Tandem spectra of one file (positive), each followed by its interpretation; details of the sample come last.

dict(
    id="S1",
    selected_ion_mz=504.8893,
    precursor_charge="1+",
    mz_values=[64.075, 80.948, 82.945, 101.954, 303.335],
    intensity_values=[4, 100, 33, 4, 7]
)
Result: Reads as inorganic or metal-containing ion. tR 35 s.

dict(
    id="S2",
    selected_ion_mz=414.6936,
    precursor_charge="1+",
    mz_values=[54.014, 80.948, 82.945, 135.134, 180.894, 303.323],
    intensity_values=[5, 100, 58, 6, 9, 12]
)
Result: Reads as inorganic or metal-containing ion. tR 42 s.

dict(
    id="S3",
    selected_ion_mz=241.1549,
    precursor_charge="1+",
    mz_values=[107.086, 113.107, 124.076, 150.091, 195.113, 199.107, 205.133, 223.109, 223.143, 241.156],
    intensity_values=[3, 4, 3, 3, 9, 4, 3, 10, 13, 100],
    ann=["C8H11+ (C4H10N2O3 lost)", "C6H13N2+ (C6H8O3 lost)", "C7H10NO+ (C5H11NO2 lost)", "C9H12NO+ (C3H9NO2 lost)", "C10H15N2O2+ (C2H6O lost)", "", "C12H17N2O+ (2 H2O lost)", "", "", "C12H21N2O3+ (precursor)"]
)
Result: Tentative composition C12H21N2O3+. Another ion of the same compound would help confirm this. tR 56 s.

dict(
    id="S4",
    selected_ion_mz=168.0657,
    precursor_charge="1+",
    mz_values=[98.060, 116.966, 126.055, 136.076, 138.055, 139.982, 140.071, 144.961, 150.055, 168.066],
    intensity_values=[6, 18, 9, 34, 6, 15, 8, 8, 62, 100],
    ann=["C5H8NO+ (C3H2O2 lost)", "", "C6H8NO2+ (C2H2O lost)", "", "C7H8NO2+ (CH2O lost)", "", "C7H10NO2+ (CO lost)", "", "C8H8NO2+ (H2O lost)", "C8H10NO3+ (precursor)"]
)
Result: Ion C8H10NO3+, likely [M+H]+ of C8H9NO3; structure open. tR 75 s.

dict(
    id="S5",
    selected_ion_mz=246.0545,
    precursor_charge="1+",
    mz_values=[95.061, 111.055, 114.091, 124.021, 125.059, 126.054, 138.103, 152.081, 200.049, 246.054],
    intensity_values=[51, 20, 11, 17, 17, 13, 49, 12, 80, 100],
    ann=["C5H7N2+ (C3H5NO4S lost)", "C5H7N2O+ (C3H5NO3S lost)", "C6H12NO+ (C2N2O3S lost)", "C6H6NS+ (C2H6N2O4 lost)", "C7H9O2+ (CH3N3O2S lost)", "C6H8NO2+ (C2H4N2O2S lost)", "C7H12N3+ (CO4S lost)", "", "C7H10N3O2S+ (CH2O2 lost)", "C8H12N3O4S+ (precursor)"]
)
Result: Tentative composition C8H12N3O4S+. tR 81 s.

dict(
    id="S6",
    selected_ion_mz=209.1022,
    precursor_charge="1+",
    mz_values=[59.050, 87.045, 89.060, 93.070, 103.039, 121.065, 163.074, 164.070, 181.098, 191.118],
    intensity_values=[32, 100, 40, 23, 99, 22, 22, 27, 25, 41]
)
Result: Fragments with one fitting formula: 103.039 C4H7O3+, 89.060 C4H9O2+, 87.045 C4H7O2+, 59.050 C3H7O+. Commonly read as 89.060 (polyethylene glycol unit), though other structures fit. tR 87 s.

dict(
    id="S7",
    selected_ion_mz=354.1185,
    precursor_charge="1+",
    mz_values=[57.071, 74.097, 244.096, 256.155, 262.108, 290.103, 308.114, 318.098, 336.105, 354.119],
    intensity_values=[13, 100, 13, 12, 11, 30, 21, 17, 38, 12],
    ann=["C4H9+", "C4H12N+", "", "", "C14H16NO4+ (C2H4O4 lost)", "C15H16NO5+ (CH2O2 + H2O lost)", "C15H18NO6+ (CH2O2 lost)", "C16H16NO6+ (2 H2O lost)", "", "C16H20NO8+ (precursor)"]
)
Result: Tentative composition C16H20NO8+. Another ion of the same compound would help confirm this. tR 120 s.

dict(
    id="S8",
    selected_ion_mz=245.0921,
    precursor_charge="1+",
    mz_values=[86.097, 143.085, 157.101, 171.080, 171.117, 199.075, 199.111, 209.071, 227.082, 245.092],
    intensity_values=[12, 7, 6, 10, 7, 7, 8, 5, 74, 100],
    ann=["", "C11H11+ (C2H2N2O3 lost)", "C12H13+ (CN2O3 lost)", "C12H11O+ (CH2N2O2 lost)", "", "", "", "C13H9N2O+ (2 H2O lost)", "C13H11N2O2+ (H2O lost)", "C13H13N2O3+ (precursor)"]
)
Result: Tentative composition C13H13N2O3+. tR 124 s.

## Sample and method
Source given for the study: environmental samples
MS platform: Q Exactive
Material: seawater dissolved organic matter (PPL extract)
Method: LC-MS/MS positive mode, Q Exactive
Setting: CTD cast seawater
Data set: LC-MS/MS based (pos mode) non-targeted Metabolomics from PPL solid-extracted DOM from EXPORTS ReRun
